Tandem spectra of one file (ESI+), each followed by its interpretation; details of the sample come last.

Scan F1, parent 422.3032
1) 57.0702 (16.0) <C4H9+>
2) 69.0702 (9.6) <C5H9+>
3) 71.0857 (17.4) <C5H11+>
4) 81.0699 (12.9) <C6H9+>
5) 85.1012 (10.3) <C6H13+>
6) 89.0596 (28.5)
7) 95.0855 (14.5) <C7H11+>
8) 107.0853 (12.5) <C8H11+>
9) 109.1012 (16.2) <C8H13+>
10) 121.1012 (10.3)
11) 123.1167 (9.4) <C9H15+>
12) 133.0860 (13.6)
13) 133.1004 (7.8)
14) 135.1169 (8.9) <C10H15+>
15) 147.1169 (11.4) <C11H15+>
16) 159.1166 (11.3) <C12H15+>
17) 180.9895 (13.8)
18) 422.3021 (100.0) <C26H41NNaO2+ (precursor)>
-> Tentative composition C26H41NNaO2+. This ion alone may not settle the call. Confidence 0.74. It comes off at 7.7 min.

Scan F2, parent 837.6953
1) 81.0700 (34.4) <C6H9+>
2) 95.0855 (54.2) <C7H11+>
3) 107.0856 (15.9) <C8H11+>
4) 109.1012 (38.8) <C8H13+>
5) 121.1011 (34.2)
6) 123.1167 (16.4) <C9H15+>
7) 135.1167 (55.2) <C10H15+>
8) 149.1324 (54.3) <C11H17+>
9) 157.1223 (12.9) <C9H17O2+>
10) 163.1482 (30.6) <C12H19+>
11) 177.1637 (19.9) <C13H21+>
12) 189.1631 (13.0) <C14H21+>
13) 193.1582 (13.9) <C13H21O+>
14) 237.1845 (23.6) <C15H25O2+>
15) 245.2269 (15.1) <C18H29+>
16) 291.2319 (14.5) <C19H31O2+>
17) 383.3314 (20.0) <C27H43O+>
18) 401.3410 (100.0) <C27H45O2+>
-> Tentative composition C54H93O6+. Confidence 0.78. It comes off at 7.9 min.

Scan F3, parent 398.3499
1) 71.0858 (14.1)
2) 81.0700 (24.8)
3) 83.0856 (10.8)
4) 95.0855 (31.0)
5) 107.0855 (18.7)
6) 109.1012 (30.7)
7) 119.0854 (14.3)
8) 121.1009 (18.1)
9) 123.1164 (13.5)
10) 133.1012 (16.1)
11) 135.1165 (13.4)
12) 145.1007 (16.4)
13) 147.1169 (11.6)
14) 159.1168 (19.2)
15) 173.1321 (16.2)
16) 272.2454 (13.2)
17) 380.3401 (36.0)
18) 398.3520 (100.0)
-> Ion formula C28H45O+; adduct and structure open. Likely class: Steroids and steroid derivatives. The selected precursor is its M+1 isotope peak. Confidence 0.96. It comes off at 8.1 min.

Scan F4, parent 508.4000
1) 57.0703 (5.2) <C4H9+>
2) 81.0700 (10.9) <C6H9+>
3) 95.0855 (9.6) <C7H11+>
4) 107.0851 (6.3) <C8H11+>
5) 109.1014 (9.3) <C8H13+>
6) 121.1009 (8.5)
7) 123.1167 (5.0) <C9H15+>
8) 135.1168 (8.6) <C10H15+>
9) 147.1167 (9.6) <C11H15+>
10) 149.1325 (8.9) <C11H17+>
11) 163.1476 (5.0) <C12H19+>
12) 197.0783 (11.1)
13) 215.1790 (6.7) <C16H23+>
14) 235.1713 (5.1)
15) 257.2264 (6.8) <C19H29+>
16) 289.2166 (6.0) <C19H29O2+>
17) 313.2748 (5.6)
18) 399.3255 (100.0) <C27H43O2+>
-> Tentative composition C30H54NO5+. Confidence 0.70. It comes off at 8.3 min.

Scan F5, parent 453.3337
1) 57.0703 (12.4) <C4H9+>
2) 81.0700 (7.2) <C6H9+>
3) 93.0698 (6.7) <C7H9+>
4) 95.0857 (20.4) <C7H11+>
5) 107.0853 (8.2) <C8H11+>
6) 109.1012 (10.7) <C8H13+>
7) 121.1009 (13.5)
8) 133.1010 (11.3)
9) 135.1165 (8.0) <C10H15+>
10) 145.1006 (4.9) <C11H13+>
11) 149.0957 (5.8) <C10H13O+>
12) 161.1311 (5.3)
13) 175.1489 (5.8) <C13H19+>
14) 203.1789 (5.4) <C15H23+>
15) 327.6814 (5.2)
16) 352.8716 (4.7)
17) 435.3276 (6.2)
18) 453.3336 (100.0) <C28H46NaO3+ (precursor)>
-> Tentative composition C28H46NaO3+. Confidence 0.59. It comes off at 8.4 min.
Chance of each structure for C28H46O3 [M+Na]+: C=C1C(=CC=C2CCCC3(C)C2CCC3C(C)CCCCC(C)(C)O)CC(O)CC1O: 0.08; C=C1C(=CC=C2CCCC3(C)C2CCC3C(C)CCC(C)C(C)(C)O)CC(O)CC1O: 0.03; something else: 0.89

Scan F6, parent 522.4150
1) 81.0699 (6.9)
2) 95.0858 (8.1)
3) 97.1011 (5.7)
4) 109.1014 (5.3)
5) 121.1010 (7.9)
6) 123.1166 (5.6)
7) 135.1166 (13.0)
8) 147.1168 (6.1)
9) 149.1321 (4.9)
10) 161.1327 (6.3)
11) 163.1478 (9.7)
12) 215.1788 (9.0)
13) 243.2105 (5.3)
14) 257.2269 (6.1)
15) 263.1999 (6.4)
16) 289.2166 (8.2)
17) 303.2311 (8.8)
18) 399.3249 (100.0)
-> Tentative composition C31H56NO5+. Some main peaks are unassigned, so the spectrum may be mixed. It comes off at 8.6 min.

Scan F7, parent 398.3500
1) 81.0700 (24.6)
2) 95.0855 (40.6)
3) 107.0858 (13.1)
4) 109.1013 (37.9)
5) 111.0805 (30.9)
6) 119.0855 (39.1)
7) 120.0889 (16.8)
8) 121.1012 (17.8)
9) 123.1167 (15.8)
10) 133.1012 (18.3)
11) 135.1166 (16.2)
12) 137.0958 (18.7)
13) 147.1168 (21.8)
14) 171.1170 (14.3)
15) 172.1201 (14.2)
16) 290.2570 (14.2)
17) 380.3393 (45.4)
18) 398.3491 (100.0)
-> Losses from the precursor: H2O to 380.3393. Small ions: 171.1170 C13H15+, 147.1168 C11H15+, 137.0958 C9H13O+, 135.1166 C10H15+, 123.1167 C9H15+, 119.0855 C9H11+, 111.0805 C7H11O+, 109.1013 C8H13+, 107.0858 C8H11+, 95.0855 C7H11+, 81.0700 C6H9+. Formula: undetermined. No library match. It comes off at 8.8 min.

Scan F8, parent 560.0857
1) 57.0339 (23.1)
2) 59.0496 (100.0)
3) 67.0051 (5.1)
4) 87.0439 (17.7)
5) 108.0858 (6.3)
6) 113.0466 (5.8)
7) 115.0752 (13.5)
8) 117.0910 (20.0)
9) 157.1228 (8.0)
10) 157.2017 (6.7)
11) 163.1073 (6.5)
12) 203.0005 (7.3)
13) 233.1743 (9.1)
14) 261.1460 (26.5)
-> Small ions: 163.1073 C6H15N2O3+, 117.0910 C6H13O2+, 115.0752 C6H11O2+, 87.0439 C4H7O2+, 59.0496 C3H7O+, 57.0339 C3H5O+. Formula: undetermined. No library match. It comes off at 9.7 min.

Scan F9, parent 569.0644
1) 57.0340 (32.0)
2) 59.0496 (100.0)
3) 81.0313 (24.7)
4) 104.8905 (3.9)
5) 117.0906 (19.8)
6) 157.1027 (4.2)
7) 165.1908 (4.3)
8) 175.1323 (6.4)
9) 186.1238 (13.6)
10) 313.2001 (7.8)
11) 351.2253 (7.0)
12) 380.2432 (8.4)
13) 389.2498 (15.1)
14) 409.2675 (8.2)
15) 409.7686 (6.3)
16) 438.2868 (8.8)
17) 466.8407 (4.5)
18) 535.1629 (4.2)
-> Small ions: 117.0906 C6H13O2+, 59.0496 C3H7O+, 57.0340 C3H5O+. Formula: undetermined. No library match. It comes off at 9.8 min.

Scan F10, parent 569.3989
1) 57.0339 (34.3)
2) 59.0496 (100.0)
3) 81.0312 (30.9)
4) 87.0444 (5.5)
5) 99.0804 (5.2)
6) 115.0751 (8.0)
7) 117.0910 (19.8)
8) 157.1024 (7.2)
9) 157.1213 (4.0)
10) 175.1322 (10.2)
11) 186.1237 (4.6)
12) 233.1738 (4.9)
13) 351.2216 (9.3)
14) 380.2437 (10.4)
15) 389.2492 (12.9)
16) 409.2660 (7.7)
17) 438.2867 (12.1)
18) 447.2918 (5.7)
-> Small ions: 117.0910 C6H13O2+, 115.0751 C6H11O2+, 99.0804 C6H11O+, 87.0444 C4H7O2+, 59.0496 C3H7O+, 57.0339 C3H5O+. Formula: undetermined. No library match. It comes off at 9.8 min.

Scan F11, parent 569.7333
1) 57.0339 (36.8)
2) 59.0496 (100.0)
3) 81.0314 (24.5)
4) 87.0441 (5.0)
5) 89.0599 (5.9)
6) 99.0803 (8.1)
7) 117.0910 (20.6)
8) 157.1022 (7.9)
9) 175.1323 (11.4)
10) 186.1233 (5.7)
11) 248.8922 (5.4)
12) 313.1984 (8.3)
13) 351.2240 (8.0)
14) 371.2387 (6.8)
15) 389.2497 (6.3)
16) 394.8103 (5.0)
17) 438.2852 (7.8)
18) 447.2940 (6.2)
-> Small ions: 117.0910 C6H13O2+, 99.0803 C6H11O+, 89.0599 C4H9O2+, 87.0441 C4H7O2+, 59.0496 C3H7O+, 57.0339 C3H5O+. Formula: undetermined. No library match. It comes off at 9.8 min.

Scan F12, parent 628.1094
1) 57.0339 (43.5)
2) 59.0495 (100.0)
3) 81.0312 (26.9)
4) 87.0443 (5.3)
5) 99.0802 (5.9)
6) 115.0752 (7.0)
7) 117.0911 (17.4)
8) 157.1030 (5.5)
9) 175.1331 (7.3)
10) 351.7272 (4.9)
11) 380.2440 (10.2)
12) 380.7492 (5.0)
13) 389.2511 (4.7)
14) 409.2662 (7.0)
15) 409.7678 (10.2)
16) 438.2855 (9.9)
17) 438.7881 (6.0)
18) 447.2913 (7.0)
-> Small ions: 117.0911 C6H13O2+, 115.0752 C6H11O2+, 99.0802 C6H11O+, 87.0443 C4H7O2+, 59.0495 C3H7O+, 57.0339 C3H5O+. Ranked ion formulas (unconfirmed): C16H32NNaO21P+ (score 0.27, explains 57%). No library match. It comes off at 10.5 min.

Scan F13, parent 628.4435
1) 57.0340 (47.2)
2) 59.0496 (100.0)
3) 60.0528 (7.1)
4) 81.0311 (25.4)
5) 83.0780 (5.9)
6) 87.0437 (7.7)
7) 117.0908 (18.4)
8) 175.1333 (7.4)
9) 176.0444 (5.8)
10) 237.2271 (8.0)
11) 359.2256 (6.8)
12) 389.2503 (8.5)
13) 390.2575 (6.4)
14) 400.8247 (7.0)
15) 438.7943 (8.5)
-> Small ions: 117.0908 C6H13O2+, 87.0437 C4H7O2+, 59.0496 C3H7O+. Formula: undetermined. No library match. It comes off at 10.5 min.

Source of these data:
Source given for the study: environmental samples
Instrument: Q Exactive
Method: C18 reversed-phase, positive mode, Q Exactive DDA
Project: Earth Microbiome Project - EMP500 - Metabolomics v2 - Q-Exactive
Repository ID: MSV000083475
